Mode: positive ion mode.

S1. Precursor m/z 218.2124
peak 57.071 I=0.06 "C4H9+"
peak 70.066 I=0.10 "C4H8N+"
peak 71.086 I=0.03 "C5H11+"
peak 88.076 I=0.15 "C4H10NO+"
peak 102.092 I=0.05 "C5H12NO+"
peak 106.087 I=0.08 "C4H12NO2+"
peak 154.942 I=0.04
peak 172.952 I=0.03
peak 200.201 I=0.07 "C12H26NO+ (loss of H2O)"
peak 218.211 I=1.00 "precursor"
Which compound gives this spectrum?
[M+H]+ of C12H27NO2; best candidate, uncertain: 2-[2-hydroxyethyl(octyl)amino]ethanol, CCCCCCCCN(CCO)CCO. Likely class: Organonitrogen compounds. Eluted at 146 s.
Ranked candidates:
  2-[2-hydroxyethyl(octyl)amino]ethanol, CCCCCCCCN(CCO)CCO as [M+H]+, p=0.56
  Dodecanoic acid, CCCCCCCCCCCC(=O)O as [M+NH4]+, p=0.07
  something else, p=0.37

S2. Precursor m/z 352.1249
peak 60.045 I=0.28 "C2H6NO+"
peak 67.055 I=0.29 "C5H7+"
peak 70.066 I=0.64 "C4H8N+"
peak 72.081 I=0.30 "C4H10N+"
peak 84.045 I=0.28 "C4H6NO+"
peak 84.081 I=0.65 "C5H10N+"
peak 121.029 I=0.62 "C7H5O2+"
peak 167.034 I=0.29 "C8H7O4+"
peak 197.045 I=0.24
peak 274.092 I=1.00
What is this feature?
Ion formula probably C13H22NO10+. This scan alone may not settle the call. Eluted at 147 s.
Ranked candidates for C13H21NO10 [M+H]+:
  N-Acetyl-9-O-acetylneuraminic acid, CC(=O)NC1C(O)CC(O)(C(=O)O)OC1C(O)C(O)COC(C)=O, p=0.07
  CC(=O)NC1C(OC(C)=O)CC(O)(C(=O)O)OC1C(O)C(O)CO, p=0.04
  something else, p=0.89

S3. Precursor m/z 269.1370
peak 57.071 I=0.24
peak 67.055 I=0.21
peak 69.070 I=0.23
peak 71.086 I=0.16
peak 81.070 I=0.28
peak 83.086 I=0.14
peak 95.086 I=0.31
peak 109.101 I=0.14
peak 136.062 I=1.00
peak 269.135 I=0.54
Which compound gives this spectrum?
By mass alone: 136.062 C5H6N5+, 109.101 C8H13+, 95.086 C7H11+, 83.086 C6H11+, 81.070 C6H9+, 71.086 C5H11+, 69.070 C5H9+, 67.055 C5H7+. Commonly read as 136.062 (protonated adenine), though other structures fit. No formula scored well. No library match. Eluted at 147 s.

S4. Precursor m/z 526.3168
peak 57.071 I=0.23 "C4H9+"
peak 70.066 I=1.00 "C4H8N+"
peak 72.081 I=0.23 "C4H10N+"
peak 84.081 I=0.75 "C5H10N+"
peak 86.097 I=0.33 "C5H12N+"
peak 88.040 I=0.60 "C3H6NO2+"
peak 89.060 I=0.43 "C4H9O2+"
peak 106.050 I=0.24 "C3H8NO3+"
peak 129.102 I=0.36
peak 341.304 I=0.68
What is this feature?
Probably LPS 18:0, C24H48NO9P, as [M+H]+. Eluted at 148 s.

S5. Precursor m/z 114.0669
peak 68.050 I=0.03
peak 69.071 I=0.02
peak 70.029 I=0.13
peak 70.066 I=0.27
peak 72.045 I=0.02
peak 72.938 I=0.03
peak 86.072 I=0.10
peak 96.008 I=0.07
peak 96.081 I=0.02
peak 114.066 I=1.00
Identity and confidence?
Ion C4H8N3O+, likely [M+H]+ of C4H7N3O; structure open. Eluted at 148 s.

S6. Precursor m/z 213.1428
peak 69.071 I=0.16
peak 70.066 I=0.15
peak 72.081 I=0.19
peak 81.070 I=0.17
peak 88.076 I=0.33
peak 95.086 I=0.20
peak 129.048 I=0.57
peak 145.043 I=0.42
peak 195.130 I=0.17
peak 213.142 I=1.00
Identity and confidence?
By mass alone: 95.086 C7H11+, 81.070 C6H9+, 72.081 C4H10N+, 70.066 C4H8N+, 69.071 C5H9+. Commonly read as 70.066 (proline immonium), though other structures fit. No formula scored well. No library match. Eluted at 148 s.

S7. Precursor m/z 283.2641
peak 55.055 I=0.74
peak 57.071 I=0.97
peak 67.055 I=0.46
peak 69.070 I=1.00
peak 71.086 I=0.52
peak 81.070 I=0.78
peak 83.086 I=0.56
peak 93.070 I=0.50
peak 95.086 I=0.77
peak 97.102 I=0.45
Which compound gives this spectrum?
By mass alone: 97.102 C7H13+, 95.086 C7H11+, 83.086 C6H11+, 81.070 C6H9+, 71.086 C5H11+, 69.070 C5H9+, 67.055 C5H7+. No formula scored well. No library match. Eluted at 148 s.

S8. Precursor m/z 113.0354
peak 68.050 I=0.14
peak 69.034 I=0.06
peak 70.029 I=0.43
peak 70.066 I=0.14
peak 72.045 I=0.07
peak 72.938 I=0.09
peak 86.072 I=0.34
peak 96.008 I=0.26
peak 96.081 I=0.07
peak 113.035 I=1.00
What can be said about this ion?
Losses from the precursor: NH3 to 96.008, HNCO to 70.029. By mass alone: 96.008 C4H2NO2+, 70.029 C3H4NO+, 69.034 C4H5O+. No formula scored well. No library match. Eluted at 149 s.

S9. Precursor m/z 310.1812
peak 58.066 I=0.11 "C3H8N+"
peak 81.070 I=0.08 "C6H9+"
peak 91.055 I=0.08 "C7H7+"
peak 103.055 I=0.59 "C8H7+"
peak 121.029 I=0.12 "C7H5O2+"
peak 131.049 I=0.42 "C9H7O+"
peak 209.096 I=1.00 "C15H13O+"
peak 210.099 I=0.14
peak 274.092 I=0.12
peak 310.178 I=0.08 "precursor"
Which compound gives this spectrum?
Ion formula probably C20H24NO2+. This scan alone may not settle the call. Eluted at 149 s.

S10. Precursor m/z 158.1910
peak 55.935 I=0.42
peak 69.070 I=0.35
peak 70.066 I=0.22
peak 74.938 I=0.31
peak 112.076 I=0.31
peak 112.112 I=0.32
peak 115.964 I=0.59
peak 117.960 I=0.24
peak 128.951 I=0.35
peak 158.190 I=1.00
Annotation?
No formula scored well. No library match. Eluted at 149 s.

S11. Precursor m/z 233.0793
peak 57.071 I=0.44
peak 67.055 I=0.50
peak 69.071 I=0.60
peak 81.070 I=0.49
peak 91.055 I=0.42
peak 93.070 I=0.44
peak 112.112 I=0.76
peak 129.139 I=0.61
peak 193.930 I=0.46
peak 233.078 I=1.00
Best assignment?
By mass alone: 93.070 C7H9+, 91.055 C7H7+, 81.070 C6H9+, 69.071 C5H9+, 67.055 C5H7+. Commonly read as 91.055 (benzyl or tropylium), though other structures fit. No formula scored well. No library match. Eluted at 149 s.

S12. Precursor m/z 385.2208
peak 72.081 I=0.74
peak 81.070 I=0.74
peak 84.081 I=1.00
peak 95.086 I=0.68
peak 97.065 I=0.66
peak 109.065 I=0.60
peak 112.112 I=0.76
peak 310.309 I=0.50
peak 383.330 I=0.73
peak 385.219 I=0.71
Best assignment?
By mass alone: 112.112 C7H14N+, 109.065 C7H9O+, 97.065 C6H9O+, 95.086 C7H11+, 84.081 C5H10N+, 81.070 C6H9+, 72.081 C4H10N+. Commonly read as 84.081 (lysine or pipecolate immonium), though other structures fit. No formula scored well. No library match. Eluted at 150 s.

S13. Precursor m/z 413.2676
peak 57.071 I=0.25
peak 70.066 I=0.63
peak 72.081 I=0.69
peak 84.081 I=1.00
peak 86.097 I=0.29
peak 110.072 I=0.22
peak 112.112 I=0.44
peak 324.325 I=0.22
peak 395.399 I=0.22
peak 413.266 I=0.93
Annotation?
By mass alone: 112.112 C7H14N+, 110.072 C5H8N3+, 86.097 C5H12N+, 84.081 C5H10N+, 72.081 C4H10N+, 70.066 C4H8N+, 57.071 C4H9+. Commonly read as 110.072 (histidine immonium), 86.097 (leucine or isoleucine immonium), 84.081 (lysine or pipecolate immonium), though other structures fit. No formula scored well. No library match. Eluted at 150 s.

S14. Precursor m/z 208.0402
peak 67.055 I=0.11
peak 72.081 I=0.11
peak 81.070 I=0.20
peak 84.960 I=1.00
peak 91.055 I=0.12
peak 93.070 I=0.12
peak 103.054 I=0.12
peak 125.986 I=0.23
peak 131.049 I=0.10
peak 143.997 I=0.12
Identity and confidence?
By mass alone: 72.081 C4H10N+. No formula scored well. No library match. Eluted at 151 s.

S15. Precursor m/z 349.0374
peak 67.055 I=0.53 "C5H7+"
peak 70.066 I=0.83 "C4H8N+"
peak 79.055 I=0.43 "C6H7+"
peak 81.070 I=0.56 "C6H9+"
peak 84.081 I=1.00 "C5H10N+"
peak 93.070 I=0.35 "C7H9+"
peak 107.086 I=0.45 "C8H11+"
peak 121.101 I=0.23
peak 347.293 I=0.53
peak 349.036 I=0.54 "precursor"
Which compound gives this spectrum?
[M+K]+ of C12H14N4O4S, probably Sulfadimethoxine, COc1cc(NS(=O)(=O)c2ccc(N)cc2)nc(OC)n1. This scan alone may not settle the call. Eluted at 151 s.
Ranked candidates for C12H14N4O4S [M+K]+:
  Sulfadimethoxine, COc1cc(NS(=O)(=O)c2ccc(N)cc2)nc(OC)n1, p=0.77
  something else, p=0.23

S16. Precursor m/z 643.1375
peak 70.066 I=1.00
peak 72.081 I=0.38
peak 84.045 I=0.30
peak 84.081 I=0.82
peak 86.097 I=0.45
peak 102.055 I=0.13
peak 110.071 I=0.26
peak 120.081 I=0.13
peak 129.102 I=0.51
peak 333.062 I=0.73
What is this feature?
By mass alone: 129.102 C6H13N2O+, 120.081 C8H10N+, 110.071 C5H8N3+, 102.055 C4H8NO2+, 86.097 C5H12N+, 84.081 C5H10N+, 84.045 C4H6NO+, 72.081 C4H10N+, 70.066 C4H8N+. Commonly read as 110.071 (histidine immonium), 86.097 (leucine or isoleucine immonium), 84.081 (lysine or pipecolate immonium), though other structures fit. No formula scored well. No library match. Eluted at 152 s.

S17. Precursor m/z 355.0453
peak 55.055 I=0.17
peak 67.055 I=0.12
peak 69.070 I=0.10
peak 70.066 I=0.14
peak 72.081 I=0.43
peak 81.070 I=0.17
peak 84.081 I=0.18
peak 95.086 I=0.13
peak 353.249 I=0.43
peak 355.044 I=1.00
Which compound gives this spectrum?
By mass alone: 95.086 C7H11+, 84.081 C5H10N+, 81.070 C6H9+, 72.081 C4H10N+, 70.066 C4H8N+, 69.070 C5H9+, 67.055 C5H7+, 55.055 C4H7+. Commonly read as 84.081 (lysine or pipecolate immonium), 70.066 (proline immonium), though other structures fit. No formula scored well. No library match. Eluted at 152 s.

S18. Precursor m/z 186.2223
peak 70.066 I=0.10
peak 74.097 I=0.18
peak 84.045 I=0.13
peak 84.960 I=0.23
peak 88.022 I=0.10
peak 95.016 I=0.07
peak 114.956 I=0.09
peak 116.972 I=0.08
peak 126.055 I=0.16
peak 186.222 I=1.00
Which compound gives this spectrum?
Ion formula probably C12H28N+. This scan alone may not settle the call. Eluted at 152 s.

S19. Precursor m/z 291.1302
peak 67.055 I=0.07 "C5H7+"
peak 81.070 I=0.10 "C6H9+"
peak 91.054 I=0.05 "C7H7+"
peak 93.070 I=0.06 "C7H9+"
peak 95.086 I=0.09 "C7H11+"
peak 121.029 I=0.11 "C7H5O2+"
peak 267.059 I=0.14
peak 269.057 I=0.06
peak 274.090 I=0.05
peak 291.129 I=1.00 "precursor"
Annotation?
Ion formula probably C10H19N4O6+. The call may need more than this one scan. Eluted at 152 s.
Ranked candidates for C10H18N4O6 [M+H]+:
  N=C(N)NCCCC(NC(=O)CC(O)C(=O)O)C(=O)O, p=0.08
  Argininosuccinic acid, N=C(NCCCC(N)C(=O)O)NC(CC(=O)O)C(=O)O, p=0.04
  something else, p=0.88

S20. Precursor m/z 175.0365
peak 54.035 I=0.07 "C3H4N+"
peak 70.066 I=0.10 "C4H8N+"
peak 72.081 I=0.07 "C4H10N+"
peak 84.960 I=0.05
peak 86.097 I=0.11
peak 88.022 I=1.00 "C3H6NS+ (loss of C3H5NS)"
peak 91.055 I=0.09
peak 119.086 I=0.06
peak 122.009 I=0.47 "C3H8NS2+ (loss of C3H3N)"
peak 131.085 I=0.05
Identity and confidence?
Ion formula probably C6H11N2S2+. The call may need more than this one scan. Eluted at 154 s.

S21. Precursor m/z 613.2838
peak 70.066 I=1.00 "C4H8N+"
peak 72.081 I=0.39 "C4H10N+"
peak 84.081 I=0.59 "C5H10N+"
peak 86.097 I=0.43 "C5H12N+"
peak 110.072 I=0.29
peak 126.022 I=0.50 "C2H8NO3S+"
peak 129.102 I=0.41 "C6H13N2O+"
peak 337.253 I=0.21
peak 462.267 I=0.47
peak 480.276 I=0.26
What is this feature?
[M+NH4]+ of C26H45NO10S2; a weak lead is 3-Sulfocholyltaurine, CC(CCC(=O)NCCS(=O)(=O)O)C1CCC2C3C(O)CC4CC(OS(=O)(=O)O)CCC4(C)C3CC(O)C12C or something close to it. Likely class: Steroids and steroid derivatives. This scan alone may not settle the call. Eluted at 154 s.
Ranked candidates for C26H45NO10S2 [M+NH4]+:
  3-Sulfocholyltaurine, CC(CCC(=O)NCCS(=O)(=O)O)C1CCC2C3C(O)CC4CC(OS(=O)(=O)O)CCC4(C)C3CC(O)C12C, p=0.13
  CC(CCC(=O)NCCS(=O)(=O)O)C1CCC2C3C(OS(=O)(=O)O)CC4CC(O)CCC4(C)C3CC(O)C12C, p=0.06
  CC(CCC(=O)NCCS(=O)(=O)O)C1CCC2C3C(OS(=O)(=O)O)C(O)C4CC(O)CCC4(C)C3CCC12C, p=0.04
  something else, p=0.77

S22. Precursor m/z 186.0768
peak 70.066 I=0.61 "C4H8N+"
peak 81.070 I=0.32 "C6H9+"
peak 84.045 I=0.74 "C4H6NO+"
peak 84.960 I=1.00
peak 88.022 I=0.49
peak 98.060 I=0.36 "C5H8NO+ (loss of C3H4O3)"
peak 114.956 I=0.43
peak 116.972 I=0.41
peak 126.055 I=0.89 "C6H8NO2+ (loss of C2H4O2)"
peak 144.066 I=0.42 "C6H10NO3+ (loss of C2H2O)"
Identity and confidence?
Ion C8H12NO4+, likely [M+H]+ of C8H11NO4; structure open. Eluted at 154 s.

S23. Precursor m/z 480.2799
peak 70.066 I=0.47 "C4H8N+"
peak 81.070 I=0.37 "C6H9+"
peak 84.081 I=0.46 "C5H10N+"
peak 95.086 I=0.31 "C7H11+"
peak 126.022 I=1.00 "C2H8NO3S+"
peak 337.251 I=0.59
peak 339.289 I=0.78
peak 341.306 I=0.31
peak 462.268 I=0.95 "C26H40NO4S+ (loss of H2O)"
peak 463.269 I=0.30
Annotation?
Ion formula probably C26H42NO5S+. Likely class: Steroids and steroid derivatives. Eluted at 155 s.

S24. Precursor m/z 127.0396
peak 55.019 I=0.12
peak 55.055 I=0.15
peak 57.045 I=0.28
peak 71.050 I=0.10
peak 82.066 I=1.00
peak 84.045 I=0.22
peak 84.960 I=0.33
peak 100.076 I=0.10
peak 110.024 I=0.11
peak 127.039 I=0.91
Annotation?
The ion is C6H7O3+. This scan alone may not settle the call. Much of the strong signal is not assigned to this ion. Eluted at 155 s.

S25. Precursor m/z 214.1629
peak 57.071 I=0.46 "C4H9+"
peak 61.011 I=0.84 "C2H5S+"
peak 67.055 I=0.42 "C5H7+"
peak 69.070 I=0.46 "C5H9+"
peak 72.081 I=1.00 "C4H10N+"
peak 81.070 I=0.49 "C6H9+"
peak 84.081 I=0.41 "C5H10N+"
peak 88.076 I=0.92
peak 95.086 I=0.61 "C7H11+"
peak 157.026 I=0.42
What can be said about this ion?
Ion formula probably C12H24NS+. This scan alone may not settle the call. Eluted at 155 s.

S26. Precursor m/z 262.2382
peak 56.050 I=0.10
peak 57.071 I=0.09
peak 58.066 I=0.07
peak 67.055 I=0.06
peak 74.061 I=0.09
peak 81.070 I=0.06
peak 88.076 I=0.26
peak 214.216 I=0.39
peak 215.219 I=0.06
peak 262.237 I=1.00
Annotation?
By mass alone: 88.076 C4H10NO+, 74.061 C3H8NO+, 57.071 C4H9+, 56.050 C3H6N+. No formula scored well. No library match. Eluted at 156 s.

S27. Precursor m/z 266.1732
peak 55.055 I=0.12 "C4H7+"
peak 57.071 I=0.12 "C4H9+"
peak 67.055 I=0.14 "C5H7+"
peak 69.070 I=0.12 "C5H9+"
peak 79.055 I=0.08 "C6H7+"
peak 81.070 I=0.19 "C6H9+"
peak 83.086 I=0.08 "C6H11+"
peak 95.086 I=0.20 "C7H11+"
peak 136.062 I=0.34
peak 266.172 I=1.00 "precursor"
What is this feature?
The ion is C13H25NNaO3+. This ion alone may not settle the call. Eluted at 156 s.

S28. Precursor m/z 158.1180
peak 55.935 I=0.47
peak 69.070 I=0.70 "C5H9+ (loss of C3H7NO2)"
peak 70.066 I=0.60 "C4H8N+ (loss of C4H8O2)"
peak 72.081 I=0.40 "C4H10N+ (loss of C4H6O2)"
peak 74.938 I=0.58
peak 112.076 I=0.70 "C6H10NO+ (loss of C2H6O)"
peak 112.112 I=0.67 "C7H14N+ (loss of CH2O2)"
peak 115.964 I=1.00
peak 117.960 I=0.44
peak 128.951 I=0.47
Best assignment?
Ion C8H16NO2+, likely [M+H]+ of C8H15NO2; structure open. Likely class: Carboxylic acids and derivatives. Eluted at 157 s.

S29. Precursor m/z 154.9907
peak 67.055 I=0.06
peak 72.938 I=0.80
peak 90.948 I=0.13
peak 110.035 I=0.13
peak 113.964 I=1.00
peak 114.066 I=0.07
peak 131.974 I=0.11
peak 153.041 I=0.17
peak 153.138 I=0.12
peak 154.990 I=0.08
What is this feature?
Likely iron adduct ion: FeC4H7N2O+. Eluted at 158 s.

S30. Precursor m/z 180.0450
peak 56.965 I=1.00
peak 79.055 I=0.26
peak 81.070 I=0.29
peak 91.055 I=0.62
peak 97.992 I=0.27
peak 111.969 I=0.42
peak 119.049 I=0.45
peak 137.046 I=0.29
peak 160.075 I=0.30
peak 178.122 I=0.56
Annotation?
Reads as inorganic or metal-containing ion. This scan alone may not settle the call. Eluted at 158 s.

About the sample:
Acquired on: Q Exactive Plus
Run type: blank
Method: C8 reverse phase, positive mode ddMS2, Q Exactive Plus
Study: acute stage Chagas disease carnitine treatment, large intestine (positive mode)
